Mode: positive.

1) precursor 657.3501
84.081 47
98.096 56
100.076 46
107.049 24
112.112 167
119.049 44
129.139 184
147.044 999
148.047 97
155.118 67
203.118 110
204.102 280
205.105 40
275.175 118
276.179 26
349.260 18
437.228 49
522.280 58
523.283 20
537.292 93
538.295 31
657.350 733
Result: Best ion formula, uncertain: C34H49N4O9+. Confidence 0.74. Retention time: 1.6 min.
Fragment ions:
- 84.081 = C5H10N+
- 98.096 = C6H12N+
- 100.076 = C5H10NO+
- 112.112 = C7H14N+
- 119.049 = C8H7O+
- 129.139 = C7H17N2+
- 147.044 = C9H7O2+
- 155.118 = C8H15N2O+
- 203.118 = C12H15N2O+
- 204.102 = C12H14NO2+
- 275.175 = C16H23N2O2+
- 437.228 = C22H33N2O7+
- 522.280 = C26H40N3O8+
- 537.292 = C26H41N4O8+
- 657.350 = C34H49N4O9+ precursor
Structure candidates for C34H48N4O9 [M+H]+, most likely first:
- O=C1CC(c2ccc(O)cc2)NCCCNCCCCN(C(=O)C=Cc2ccc(OC3OC(CO)C(O)C(O)C3O)cc2)CCCN1 (in silico) 0.11
- O=C1CC(c2ccc(OC3OC(CO)C(O)C(O)C3O)cc2)NCCCNCCCCN(C(=O)C=Cc2ccc(O)cc2)CCCN1 (in silico) 0.03
- other 0.86

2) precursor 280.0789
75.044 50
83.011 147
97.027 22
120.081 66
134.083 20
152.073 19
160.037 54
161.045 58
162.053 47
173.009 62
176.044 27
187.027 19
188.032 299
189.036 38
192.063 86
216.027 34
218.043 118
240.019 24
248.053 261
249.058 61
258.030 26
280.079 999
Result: Best ion formula, uncertain: C11H15NNaO6+. This scan alone may not settle the call. Confidence 0.76. Retention time: 1.6 min.
Fragment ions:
- 75.044 = C3H7O2+
- 83.011 = C2H4NaO2+
- 120.081 = C8H10N+
- 160.037 = C7H7NNaO2+
- 161.045 = C6H9O5+
- 162.053 = C7H9NNaO2+
- 173.009 = C6H5O6+
- 188.032 = C8H7NNaO3+
- 192.063 = C8H11NNaO3+
- 218.043 = C9H9NNaO4+
- 248.053 = C10H11NNaO5+
- 280.079 = C11H15NNaO6+ precursor

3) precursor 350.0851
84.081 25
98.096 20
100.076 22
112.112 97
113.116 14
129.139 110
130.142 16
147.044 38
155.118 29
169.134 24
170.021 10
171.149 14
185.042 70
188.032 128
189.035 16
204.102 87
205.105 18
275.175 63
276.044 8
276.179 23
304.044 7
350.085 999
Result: Best ion formula, uncertain: C14H17NNaO8+. Confidence 0.63. Retention time: 1.6 min.
Fragment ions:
- 84.081 = C5H10N+
- 98.096 = C6H12N+
- 100.076 = C5H10NO+
- 112.112 = C7H14N+
- 147.044 = C9H7O2+
- 170.021 = C8H5NNaO2+
- 185.042 = C6H10NaO5+
- 188.032 = C8H7NNaO3+
- 204.102 = C12H14NO2+
- 304.044 = C12H11NNaO7+
- 350.085 = C14H17NNaO8+ precursor
Structure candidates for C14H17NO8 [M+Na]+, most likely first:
- HBOA + O-Hex, O=C1Nc2ccccc2OC1OC1OC(CO)C(O)C(O)C1O 0.19
- O=C1Oc2ccccc2NC1OC1OC(CO)C(O)C(O)C1O 0.06
- other 0.75

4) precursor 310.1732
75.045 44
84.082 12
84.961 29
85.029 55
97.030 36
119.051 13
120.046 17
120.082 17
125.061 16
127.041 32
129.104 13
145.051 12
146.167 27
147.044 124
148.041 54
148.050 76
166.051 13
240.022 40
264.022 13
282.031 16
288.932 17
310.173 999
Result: Best ion formula, uncertain: C13H25N3NaO4+. This ion alone may not settle the call. Retention time: 1.6 min.

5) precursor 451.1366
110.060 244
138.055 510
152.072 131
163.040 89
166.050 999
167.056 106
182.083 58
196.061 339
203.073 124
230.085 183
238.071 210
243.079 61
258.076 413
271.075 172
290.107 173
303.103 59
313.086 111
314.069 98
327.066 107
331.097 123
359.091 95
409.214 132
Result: Best ion formula, uncertain: C20H23N2O10+. Confidence 0.59. Retention time: 1.7 min.
Fragment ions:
- 110.060 = C6H8NO+
- 138.055 = C7H8NO2+
- 166.050 = C8H8NO3+
- 196.061 = C9H10NO4+
- 203.073 = C15H9N+•
- 238.071 = C11H12NO5+
- 258.076 = C14H12NO4+
- 271.075 = C19H11O2+

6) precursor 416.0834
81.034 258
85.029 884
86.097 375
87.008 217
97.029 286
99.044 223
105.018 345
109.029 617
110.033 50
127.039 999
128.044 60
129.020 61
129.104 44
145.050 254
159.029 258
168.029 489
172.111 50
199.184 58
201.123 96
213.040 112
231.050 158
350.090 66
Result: Likely formula C16H17NO12 ([M+H]+, ion C16H18NO12+). Confidence 0.81. Retention time: 1.7 min.
Fragment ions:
- 81.034 = C5H5O+
- 85.029 = C4H5O2+
- 86.097 = C5H12N+
- 87.008 = C3H3O3+
- 97.029 = C5H5O2+
- 99.044 = C5H7O2+
- 105.018 = C3H5O4+
- 109.029 = C6H5O2+
- 127.039 = C6H7O3+
- 145.050 = C6H9O4+
- 159.029 = C6H7O5+
- 168.029 = C7H6NO4+
- 213.040 = C9H9O6+
- 231.050 = C9H11O7+

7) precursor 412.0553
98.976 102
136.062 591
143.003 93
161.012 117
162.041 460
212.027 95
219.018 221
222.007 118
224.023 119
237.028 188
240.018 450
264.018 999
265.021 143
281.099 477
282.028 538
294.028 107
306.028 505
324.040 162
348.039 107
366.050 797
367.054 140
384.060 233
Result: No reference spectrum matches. Tentative formulas, best first: C14H14N5O8S+, score 0.43. Mass differences fit CO to 384.060, CH2O2 to 366.050, CH2O2 + H2O to 348.039. Fragments with one fitting formula: 136.062 C5H6N5+. Retention time: 1.7 min.

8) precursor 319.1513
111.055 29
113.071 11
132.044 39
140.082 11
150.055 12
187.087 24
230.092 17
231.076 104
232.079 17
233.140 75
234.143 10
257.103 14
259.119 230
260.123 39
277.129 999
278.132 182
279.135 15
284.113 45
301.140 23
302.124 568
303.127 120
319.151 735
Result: Best ion formula, uncertain: C14H19N6O3+. Confidence 0.77. Retention time: 1.7 min.
Fragment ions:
- 231.076 = C12H11N2O3+
- 233.140 = C12H17N4O+
- 259.119 = C13H15N4O2+
- 277.129 = C13H17N4O3+
- 284.113 = C14H14N5O2+
- 302.124 = C14H16N5O3+
- 319.151 = C14H19N6O3+ precursor

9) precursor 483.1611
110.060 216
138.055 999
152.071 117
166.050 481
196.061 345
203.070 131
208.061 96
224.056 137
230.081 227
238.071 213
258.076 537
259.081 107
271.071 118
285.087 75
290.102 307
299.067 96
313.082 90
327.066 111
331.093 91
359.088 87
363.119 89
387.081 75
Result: Best ion formula, uncertain: C21H27N2O11+. Confidence 0.62. Retention time: 1.7 min.
Fragment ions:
- 110.060 = C6H8NO+
- 138.055 = C7H8NO2+
- 152.071 = C8H10NO2+
- 166.050 = C8H8NO3+
- 196.061 = C9H10NO4+
- 203.070 = C12H11O3+
- 208.061 = C10H10NO4+
- 224.056 = C10H10NO5+
- 230.081 = C13H12NO3+
- 238.071 = C11H12NO5+
- 258.076 = C14H12NO4+
- 271.071 = C14H11N2O4+
- 285.087 = C15H13N2O4+
- 290.102 = C15H16NO5+
- 327.066 = C9H15N2O11+
- 331.093 = C16H15N2O6+
- 363.119 = C17H19N2O7+
- 387.081 = C18H15N2O8+

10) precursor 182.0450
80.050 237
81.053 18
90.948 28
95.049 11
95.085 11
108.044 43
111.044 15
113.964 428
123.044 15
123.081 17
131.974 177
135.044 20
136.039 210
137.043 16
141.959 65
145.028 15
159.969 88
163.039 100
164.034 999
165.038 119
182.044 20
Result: [M+H]+ of C8H7NO4; probably DIBOA, O=C1C(O)Oc2ccccc2N1O or a near isomer. Confidence 0.73. Retention time: 1.7 min.
Fragment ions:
- 80.050 = C5H6N+
- 108.044 = C6H6NO+
- 136.039 = C7H6NO2+
- 164.034 = C8H6NO3+
- 182.044 = C8H8NO4+ precursor
Structure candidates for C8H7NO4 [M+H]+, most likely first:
- DIBOA, O=C1C(O)Oc2ccccc2N1O 0.37
- O=C1Nc2ccc(O)cc2OC1O 0.04
- other 0.59

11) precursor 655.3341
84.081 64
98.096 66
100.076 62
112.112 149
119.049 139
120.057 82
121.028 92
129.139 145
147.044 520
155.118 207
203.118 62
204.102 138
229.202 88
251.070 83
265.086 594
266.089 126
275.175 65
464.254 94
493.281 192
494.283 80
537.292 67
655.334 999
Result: Likely formula C34H46N4O9 ([M+H]+, ion C34H47N4O9+). Confidence 0.77. Retention time: 1.7 min.
Fragment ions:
- 84.081 = C5H10N+
- 98.096 = C6H12N+
- 100.076 = C5H10NO+
- 112.112 = C7H14N+
- 119.049 = C8H7O+
- 120.057 = C8H8O+•
- 121.028 = C7H5O2+
- 129.139 = C7H17N2+
- 147.044 = C9H7O2+
- 155.118 = C8H15N2O+
- 203.118 = C12H15N2O+
- 204.102 = C12H14NO2+
- 229.202 = C11H25N4O+
- 251.070 = C16H11O3+
- 265.086 = C17H13O3+
- 275.175 = C16H23N2O2+
- 464.254 = C27H34N3O4+
- 537.292 = C26H41N4O8+
- 655.334 = C34H47N4O9+ precursor

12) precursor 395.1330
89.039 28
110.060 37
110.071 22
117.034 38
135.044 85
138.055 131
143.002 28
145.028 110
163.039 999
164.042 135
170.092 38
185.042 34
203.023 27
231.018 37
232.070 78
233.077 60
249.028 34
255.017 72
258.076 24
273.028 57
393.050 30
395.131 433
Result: Best ion formula, uncertain: C17H24NaO9+. This scan alone may not settle the call. Confidence 0.77. Retention time: 1.7 min.
Fragment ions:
- 135.044 = C8H7O2+
- 145.028 = C9H5O2+
- 163.039 = C9H7O3+
- 233.077 = C11H14NaO4+
- 395.131 = C17H24NaO9+ precursor
Structure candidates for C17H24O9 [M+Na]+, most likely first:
- Syringin, COc1cc(C=CCO)cc(OC)c1OC1OC(CO)C(O)C(O)C1O 0.25
- COc1cc(C=CCO)cc(CO)c1OC1OC(CO)C(O)C(O)C1O 0.04
- other 0.71

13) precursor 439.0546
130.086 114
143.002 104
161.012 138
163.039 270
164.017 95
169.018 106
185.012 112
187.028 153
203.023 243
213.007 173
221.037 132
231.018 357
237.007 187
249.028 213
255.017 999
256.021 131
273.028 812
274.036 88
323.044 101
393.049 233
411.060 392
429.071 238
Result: Likely metal adduct ion. Confidence 0.85. Retention time: 1.7 min.

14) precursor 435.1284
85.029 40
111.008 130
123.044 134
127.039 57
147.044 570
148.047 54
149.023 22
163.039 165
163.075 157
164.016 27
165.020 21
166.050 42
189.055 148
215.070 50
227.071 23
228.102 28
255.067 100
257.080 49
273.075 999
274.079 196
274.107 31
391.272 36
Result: Likely formula C21H22O10 ([M+H]+, ion C21H23O10+). Confidence 0.86. Retention time: 1.8 min.
Fragment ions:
- 85.029 = C4H5O2+
- 111.008 = C5H3O3+
- 123.044 = C7H7O2+
- 127.039 = C6H7O3+
- 147.044 = C9H7O2+
- 163.039 = C9H7O3+
- 163.075 = C10H11O2+
- 189.055 = C11H9O3+
- 215.070 = C13H11O3+
- 257.080 = C15H13O4+
- 273.075 = C15H13O5+

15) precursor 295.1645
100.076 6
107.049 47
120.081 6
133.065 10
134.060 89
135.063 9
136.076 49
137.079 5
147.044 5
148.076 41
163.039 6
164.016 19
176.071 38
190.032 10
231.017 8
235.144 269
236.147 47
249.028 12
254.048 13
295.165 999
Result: Tentatively H-Tyr-Leu-OH, CC(C)CC(NC(=O)C(N)Cc1ccc(O)cc1)C(=O)O or a related isomer (C15H22N2O4, [M+H]+). This scan alone may not settle the call. Confidence 0.60. Retention time: 1.8 min.
Fragment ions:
- 107.049 = C7H7O+
- 134.060 = C8H8NO+
- 136.076 = C8H10NO+
- 148.076 = C9H10NO+
- 176.071 = C10H10NO2+
- 235.144 = C13H19N2O2+
- 295.165 = C15H23N2O4+ precursor
Structure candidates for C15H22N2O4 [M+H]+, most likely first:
- H-Tyr-Leu-OH, CC(C)CC(NC(=O)C(N)Cc1ccc(O)cc1)C(=O)O 0.05
- H-Tyr-Ile-OH, CCC(C)C(NC(=O)C(N)Cc1ccc(O)cc1)C(=O)O 0.05
- CCCCC(NC(=O)C(N)Cc1ccc(O)cc1)C(=O)O 0.03
- other 0.87

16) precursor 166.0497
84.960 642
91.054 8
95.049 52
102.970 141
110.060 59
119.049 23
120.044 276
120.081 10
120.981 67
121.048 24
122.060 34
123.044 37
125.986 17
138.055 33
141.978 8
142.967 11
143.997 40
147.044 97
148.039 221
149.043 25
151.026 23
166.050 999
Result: Best ion formula, uncertain: C8H8NO3+. May be an in-source fragment. Retention time: 1.8 min.

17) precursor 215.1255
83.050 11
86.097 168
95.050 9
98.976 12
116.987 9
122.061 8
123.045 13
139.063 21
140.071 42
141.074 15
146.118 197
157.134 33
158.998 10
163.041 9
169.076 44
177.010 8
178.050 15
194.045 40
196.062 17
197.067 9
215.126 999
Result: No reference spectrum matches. No confident formula. Fragments with one fitting formula: 157.134 C8H17N2O+, 140.071 C7H10NO2+, 86.097 C5H12N+. Retention time: 1.8 min.

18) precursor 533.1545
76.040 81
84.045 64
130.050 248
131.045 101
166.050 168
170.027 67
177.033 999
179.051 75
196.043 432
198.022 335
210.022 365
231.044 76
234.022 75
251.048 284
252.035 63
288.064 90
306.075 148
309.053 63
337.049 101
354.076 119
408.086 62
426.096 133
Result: Likely formula C20H28N4O11S ([M+H]+, ion C20H29N4O11S+). Confidence 0.81. Retention time: 1.8 min.
Fragment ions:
- 76.040 = C2H6NO2+
- 84.045 = C4H6NO+
- 130.050 = C5H8NO3+
- 131.045 = C4H7N2O3+
- 166.050 = C8H8NO3+
- 170.027 = C7H8NO2S+
- 196.043 = C9H10NO2S+
- 198.022 = C8H8NO3S+
- 210.022 = C9H8NO3S+
- 234.022 = C11H8NO3S+
- 252.035 = C7H10NO9+
- 288.064 = C10H14N3O5S+
- 309.053 = C13H13N2O5S+
- 337.049 = C14H13N2O6S+
- 354.076 = C14H16N3O6S+
- 408.086 = C17H18N3O7S+
- 426.096 = C17H20N3O8S+

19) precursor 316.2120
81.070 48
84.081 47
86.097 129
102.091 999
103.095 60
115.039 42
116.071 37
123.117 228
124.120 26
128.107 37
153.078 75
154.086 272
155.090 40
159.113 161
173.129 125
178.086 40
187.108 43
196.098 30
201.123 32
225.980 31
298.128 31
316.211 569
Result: Best ion formula, uncertain: C16H30NO5+. This scan alone may not settle the call. Confidence 0.86. Retention time: 1.8 min.
Fragment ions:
- 81.070 = C6H9+
- 84.081 = C5H10N+
- 86.097 = C5H12N+
- 102.091 = C5H12NO+
- 115.039 = C5H7O3+
- 123.117 = C9H15+
- 154.086 = C8H12NO2+
- 316.211 = C16H30NO5+ precursor

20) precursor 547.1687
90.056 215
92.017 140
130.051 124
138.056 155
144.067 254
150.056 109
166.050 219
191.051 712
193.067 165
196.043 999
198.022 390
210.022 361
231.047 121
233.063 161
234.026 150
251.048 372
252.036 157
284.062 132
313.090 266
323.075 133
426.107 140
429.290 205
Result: Best ion formula, uncertain: C21H31N4O11S+. Confidence 0.63. Retention time: 1.8 min.
Fragment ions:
- 90.056 = C3H8NO2+
- 92.017 = C2H6NOS+
- 144.067 = C9H8N2+•
- 150.056 = C8H8NO2+
- 166.050 = C8H8NO3+
- 191.051 = C9H9N3S+•
- 193.067 = C9H11N3S+•
- 196.043 = C9H10NO2S+
- 198.022 = C8H8NO3S+
- 210.022 = C9H8NO3S+
- 234.026 = C7H8NO8+
- 252.036 = C7H10NO9+
- 284.062 = C8H14NO10+
- 313.090 = C18H17O3S+
- 426.107 = C15H24NO11S+

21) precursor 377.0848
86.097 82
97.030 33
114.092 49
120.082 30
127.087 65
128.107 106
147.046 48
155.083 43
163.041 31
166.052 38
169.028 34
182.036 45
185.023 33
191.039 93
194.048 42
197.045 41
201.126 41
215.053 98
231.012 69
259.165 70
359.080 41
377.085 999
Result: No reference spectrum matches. No confident formula. Fragments with one fitting formula: 127.087 C6H11N2O+, 86.097 C5H12N+. Retention time: 1.8 min.

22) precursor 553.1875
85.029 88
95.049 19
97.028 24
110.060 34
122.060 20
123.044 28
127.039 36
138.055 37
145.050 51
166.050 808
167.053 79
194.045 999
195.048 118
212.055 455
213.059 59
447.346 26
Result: Tentatively DIBOA dihexose, COc1ccc2c(c1)OC(OC1OC(CO)C(O)C(OC3OC(CO)C(O)C(O)C3O)C1O)C(=O)N2O or a related isomer (C21H29NO15, [M+NH4]+). Confidence 0.53. Retention time: 1.8 min.
Fragment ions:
- 85.029 = C4H5O2+
- 145.050 = C6H9O4+
- 166.050 = C8H8NO3+
- 194.045 = C9H8NO4+
- 212.055 = C9H10NO5+
Structure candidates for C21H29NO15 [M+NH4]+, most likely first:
- DIBOA dihexose, COc1ccc2c(c1)OC(OC1OC(CO)C(O)C(OC3OC(CO)C(O)C(O)C3O)C1O)C(=O)N2O 0.26
- COc1ccc2c(c1)OC(OC1OC(CO)C(O)C(O)C1O)C(=O)N2OC1OC(CO)C(O)C(O)C1O 0.13
- COc1ccc2c(c1)OC(OC1OC(COC3OC(CO)C(O)C(O)C3O)C(O)C(O)C1O)C(=O)N2O (in silico) 0.05
- COc1ccc2c(c1)OC(OC1OC(CO)C(OC3OC(CO)C(O)C(O)C3O)C(O)C1O)C(=O)N2O (in silico) 0.03
- DIMBOA + O-Hex-Hex, COc1ccc2c(c1)OC(OC1OC(CO)C(O)C(O)C1OC1OC(CO)C(O)C(O)C1O)C(=O)N2O (in silico) 0.03
- other 0.50

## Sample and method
Species: Zea mays with Bacillus subtilis
Mass spectrometer: Q-Exactive
Study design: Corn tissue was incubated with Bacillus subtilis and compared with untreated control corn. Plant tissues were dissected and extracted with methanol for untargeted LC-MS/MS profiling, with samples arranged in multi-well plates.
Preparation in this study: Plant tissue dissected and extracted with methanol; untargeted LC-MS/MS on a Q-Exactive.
Material: corn plant tissue
Extract: methanol
Treatment: Bacillus subtilis inoculation
Title: Corn-Bacillus Interaction V
Tags: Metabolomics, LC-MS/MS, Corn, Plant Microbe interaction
